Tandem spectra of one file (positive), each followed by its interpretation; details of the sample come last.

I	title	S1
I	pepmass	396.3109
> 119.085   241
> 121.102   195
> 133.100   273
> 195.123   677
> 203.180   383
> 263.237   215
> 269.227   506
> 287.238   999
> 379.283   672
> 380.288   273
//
Probably MG 20:4, C23H38O4, as [M+NH4]+. Elutes at 9.9 min.

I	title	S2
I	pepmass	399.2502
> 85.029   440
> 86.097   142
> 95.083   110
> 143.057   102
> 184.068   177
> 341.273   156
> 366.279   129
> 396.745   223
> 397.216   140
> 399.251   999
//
By mass alone: 85.029 C4H5O2+. No confident formula. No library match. Elutes at 9.4 min.

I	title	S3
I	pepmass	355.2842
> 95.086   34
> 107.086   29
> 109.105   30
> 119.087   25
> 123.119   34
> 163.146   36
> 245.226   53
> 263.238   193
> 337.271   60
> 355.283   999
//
Probably MG 18:2, C21H38O4, as [M+H]+. (p = 0.88). Elutes at 9.9 min.
Peak formulas, by exact mass: m/z 95.086 C7H11+ | m/z 107.086 C8H11+ | m/z 245.226 C18H29+ | m/z 263.238 C18H31O+ | m/z 355.283 C21H39O4+ precursor

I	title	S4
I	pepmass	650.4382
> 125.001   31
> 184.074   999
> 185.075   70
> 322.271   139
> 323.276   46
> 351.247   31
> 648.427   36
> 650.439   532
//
Tentatively the lipid PC 25:1;O (C33H64NO9P, [M+H]+). A better scan would help confirm this. (p = 0.69). Elutes at 9.6 min.
Peak formulas, by exact mass: m/z 184.074 C5H15NO4P+ | m/z 650.439 C33H65NO9P+ precursor

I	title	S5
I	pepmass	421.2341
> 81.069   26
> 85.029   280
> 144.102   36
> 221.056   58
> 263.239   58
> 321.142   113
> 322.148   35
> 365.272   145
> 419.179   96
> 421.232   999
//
Best ion formula, uncertain: C22H33N2O6+. Elutes at 8.8 min.

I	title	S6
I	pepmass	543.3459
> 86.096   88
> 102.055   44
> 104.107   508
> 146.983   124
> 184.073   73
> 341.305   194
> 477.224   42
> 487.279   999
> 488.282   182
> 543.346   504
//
By mass alone: 104.107 C5H14NO+, 86.096 C5H12N+. No confident formula. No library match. Elutes at 9.3 min.

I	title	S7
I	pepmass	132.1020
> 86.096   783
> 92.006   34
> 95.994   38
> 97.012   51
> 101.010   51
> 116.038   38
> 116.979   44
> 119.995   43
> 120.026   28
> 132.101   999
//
Ion C6H14NO2+, likely [M+H]+ of C6H13NO2; structure open. Class: Carboxylic acids and derivatives. (p = 0.90). Elutes at 9.1 min.
Peak formulas, by exact mass: m/z 86.096 C5H12N+ | m/z 132.101 C6H14NO2+ precursor
Chance of each structure for C6H13NO2 [M+H]+: Leucine, CC(C)CC(N)C(=O)O, p=0.23 | Isoleucine, CCC(C)C(N)C(=O)O, p=0.04 | none of these, p=0.73

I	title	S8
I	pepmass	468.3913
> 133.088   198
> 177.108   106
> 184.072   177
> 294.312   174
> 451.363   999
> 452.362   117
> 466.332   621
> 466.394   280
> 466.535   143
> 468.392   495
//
Precursor loses NH3 to 451.363. No confident formula. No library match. Elutes at 9.5 min.

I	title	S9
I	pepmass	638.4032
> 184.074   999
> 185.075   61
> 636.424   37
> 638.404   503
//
Tentatively the lipid PC 23:1;O2 (C31H60NO10P, [M+H]+). (p = 0.85). Elutes at 9.4 min.
Peak formulas, by exact mass: m/z 184.074 C5H15NO4P+ | m/z 638.404 C31H61NO10P+ precursor

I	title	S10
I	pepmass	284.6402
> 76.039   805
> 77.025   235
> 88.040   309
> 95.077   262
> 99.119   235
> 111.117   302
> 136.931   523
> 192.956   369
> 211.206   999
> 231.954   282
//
Reads as inorganic or metal-containing ion. A better scan would help confirm this. (p = 0.78). Elutes at 8.8 min.

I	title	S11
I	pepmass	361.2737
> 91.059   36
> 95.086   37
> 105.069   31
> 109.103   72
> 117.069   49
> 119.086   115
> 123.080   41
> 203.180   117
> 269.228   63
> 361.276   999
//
The ion is C23H37O3+. Possibly formed in the source. Elutes at 9.9 min.

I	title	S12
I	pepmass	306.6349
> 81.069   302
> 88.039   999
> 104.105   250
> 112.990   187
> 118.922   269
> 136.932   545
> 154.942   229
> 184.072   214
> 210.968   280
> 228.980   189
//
By mass alone: 88.039 C3H6NO2+. No confident formula. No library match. Elutes at 8.8 min.

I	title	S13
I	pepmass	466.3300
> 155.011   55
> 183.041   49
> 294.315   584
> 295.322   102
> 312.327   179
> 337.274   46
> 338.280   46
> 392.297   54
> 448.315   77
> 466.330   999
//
Ion C23H49NO6P+, likely [M+H]+ of C23H48NO6P; structure open. Class: Glycerophospholipids. (p = 0.94). Elutes at 9.5 min.
Peak formulas, by exact mass: m/z 155.011 C3H8O5P+ | m/z 183.041 C5H12O5P+ | m/z 294.315 C20H40N+ | m/z 312.327 C20H42NO+ | m/z 337.274 C21H37O3+ | m/z 466.330 C23H49NO6P+ precursor

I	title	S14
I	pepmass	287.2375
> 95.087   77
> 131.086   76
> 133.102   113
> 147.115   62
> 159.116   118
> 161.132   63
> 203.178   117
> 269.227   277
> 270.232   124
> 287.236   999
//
The ion is C20H31O+. Elutes at 9.8 min.

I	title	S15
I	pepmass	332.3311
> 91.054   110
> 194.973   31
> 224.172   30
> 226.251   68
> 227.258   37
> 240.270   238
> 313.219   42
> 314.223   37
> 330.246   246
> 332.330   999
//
Best ion formula, uncertain: C23H42N+. Elutes at 8.9 min.

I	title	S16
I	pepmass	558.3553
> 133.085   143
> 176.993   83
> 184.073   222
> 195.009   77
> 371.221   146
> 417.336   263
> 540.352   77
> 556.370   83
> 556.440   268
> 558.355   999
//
Best ion formula, uncertain: C29H53NO7P+. Elutes at 9.4 min.

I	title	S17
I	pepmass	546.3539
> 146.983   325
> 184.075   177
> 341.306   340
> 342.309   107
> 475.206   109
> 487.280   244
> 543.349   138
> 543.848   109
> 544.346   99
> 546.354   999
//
The ion is C26H54NNaO7P+. A better scan would help confirm this. Elutes at 9.1 min.

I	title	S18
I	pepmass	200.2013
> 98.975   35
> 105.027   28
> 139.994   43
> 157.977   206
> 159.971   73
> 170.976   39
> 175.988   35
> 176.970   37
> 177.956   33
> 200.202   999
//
Best ion formula, uncertain: C12H26NO+. Elutes at 9.4 min.

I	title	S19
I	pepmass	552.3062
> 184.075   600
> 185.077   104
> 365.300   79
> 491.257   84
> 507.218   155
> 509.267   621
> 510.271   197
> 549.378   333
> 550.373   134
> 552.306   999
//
Best ion formula, uncertain: C27H48NNaO7P+. A better scan would help confirm this. Elutes at 8.8 min.

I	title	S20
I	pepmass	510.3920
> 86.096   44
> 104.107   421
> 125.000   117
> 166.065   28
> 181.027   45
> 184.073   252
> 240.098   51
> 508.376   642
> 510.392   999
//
The ion is C26H57NO6P+. Class: Glycerophospholipids. (p = 1.00). Elutes at 9.5 min.
Peak formulas, by exact mass: m/z 86.096 C5H12N+ | m/z 104.107 C5H14NO+ | m/z 125.000 C2H6O4P+ | m/z 181.027 C5H10O5P+ | m/z 184.073 C5H15NO4P+ | m/z 510.392 C26H57NO6P+ precursor

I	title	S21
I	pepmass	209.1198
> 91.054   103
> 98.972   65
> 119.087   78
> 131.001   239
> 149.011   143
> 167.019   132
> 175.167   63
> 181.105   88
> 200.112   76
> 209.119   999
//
No confident formula. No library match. Elutes at 9.9 min.

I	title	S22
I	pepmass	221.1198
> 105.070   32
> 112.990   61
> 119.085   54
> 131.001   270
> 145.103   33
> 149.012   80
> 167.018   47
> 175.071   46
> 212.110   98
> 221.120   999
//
No confident formula. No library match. Elutes at 9.8 min.

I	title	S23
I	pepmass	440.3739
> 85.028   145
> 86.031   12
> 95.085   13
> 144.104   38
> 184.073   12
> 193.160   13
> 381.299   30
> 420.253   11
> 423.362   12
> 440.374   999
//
Best ion formula, uncertain: C26H50NO4+. Class: Fatty Acyls. (p = 0.84). Elutes at 9.4 min.
Peak formulas, by exact mass: m/z 85.028 C4H5O2+ | m/z 193.160 C13H21O+ | m/z 381.299 C23H41O4+ | m/z 440.374 C26H50NO4+ precursor

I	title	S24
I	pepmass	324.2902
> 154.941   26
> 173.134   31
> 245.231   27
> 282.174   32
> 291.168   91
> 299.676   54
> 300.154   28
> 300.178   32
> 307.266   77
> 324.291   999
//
The ion is C20H38NO2+. Elutes at 9.3 min.

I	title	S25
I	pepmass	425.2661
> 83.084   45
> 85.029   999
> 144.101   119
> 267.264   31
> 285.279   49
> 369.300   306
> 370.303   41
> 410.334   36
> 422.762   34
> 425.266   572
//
Best ion formula, uncertain: C25H38NaO4+. Another ion of the same compound would help confirm this. (p = 0.68). Elutes at 9.7 min.
Peak formulas, by exact mass: m/z 85.029 C4H5O2+ | m/z 425.266 C25H38NaO4+ precursor

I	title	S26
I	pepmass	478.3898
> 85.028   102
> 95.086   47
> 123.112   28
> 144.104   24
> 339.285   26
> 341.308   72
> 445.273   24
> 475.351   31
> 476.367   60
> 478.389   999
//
Best ion formula, uncertain: C29H52NO4+. Elutes at 9.5 min.

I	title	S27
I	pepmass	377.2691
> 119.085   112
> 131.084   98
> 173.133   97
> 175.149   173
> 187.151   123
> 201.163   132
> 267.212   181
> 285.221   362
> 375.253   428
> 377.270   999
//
The ion is C23H37O4+. Elutes at 9.4 min.

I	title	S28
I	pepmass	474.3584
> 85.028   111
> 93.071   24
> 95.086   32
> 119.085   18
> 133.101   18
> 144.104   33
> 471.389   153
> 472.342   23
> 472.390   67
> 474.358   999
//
The ion is C29H48NO4+. Elutes at 8.9 min.

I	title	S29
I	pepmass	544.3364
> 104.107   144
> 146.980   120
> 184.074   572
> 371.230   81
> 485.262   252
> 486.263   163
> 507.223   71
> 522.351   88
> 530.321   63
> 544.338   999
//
Best ion formula, uncertain: C26H52NNaO7P+. Class: Glycerophospholipids. (p = 0.74). Elutes at 8.7 min.
Peak formulas, by exact mass: m/z 104.107 C5H14NO+ | m/z 485.262 C23H43NaO7P+ | m/z 530.321 C25H50NNaO7P+ | m/z 544.338 C26H52NNaO7P+ precursor

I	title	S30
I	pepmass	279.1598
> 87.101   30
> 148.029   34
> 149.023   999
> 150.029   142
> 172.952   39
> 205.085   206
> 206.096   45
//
Ion C16H23O4+, likely [M+H]+ of C16H22O4; structure open. Class: Benzene and substituted derivatives. A better scan would help confirm this. (p = 0.92). Elutes at 9.0 min.
Peak formulas, by exact mass: m/z 149.023 C8H5O3+

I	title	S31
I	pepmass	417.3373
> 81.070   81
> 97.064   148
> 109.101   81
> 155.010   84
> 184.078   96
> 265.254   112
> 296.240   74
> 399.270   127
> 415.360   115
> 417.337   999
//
Best ion formula, uncertain: C27H45O3+. Elutes at 9.4 min.

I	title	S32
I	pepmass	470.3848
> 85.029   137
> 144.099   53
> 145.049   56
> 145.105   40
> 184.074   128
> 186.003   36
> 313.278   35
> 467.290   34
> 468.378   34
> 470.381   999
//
By mass alone: 85.029 C4H5O2+. No confident formula. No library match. Elutes at 8.9 min.

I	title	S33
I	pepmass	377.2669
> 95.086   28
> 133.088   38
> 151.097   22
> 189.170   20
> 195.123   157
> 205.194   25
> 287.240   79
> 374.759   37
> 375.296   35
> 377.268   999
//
The ion is C21H38NaO4+. Another ion of the same compound would help confirm this. Elutes at 9.9 min.

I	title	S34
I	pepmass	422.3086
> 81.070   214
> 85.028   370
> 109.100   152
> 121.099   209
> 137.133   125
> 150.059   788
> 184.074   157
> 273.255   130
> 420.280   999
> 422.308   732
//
By mass alone: 137.133 C10H17+, 81.070 C6H9+. No confident formula. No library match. Elutes at 9.3 min.

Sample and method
Mass spectrometer: maXis
Preparation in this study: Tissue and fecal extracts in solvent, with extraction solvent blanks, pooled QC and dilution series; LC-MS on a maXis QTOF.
This injection: run type: pooled QC
Dataset: CalTech murine model autism study
MassIVE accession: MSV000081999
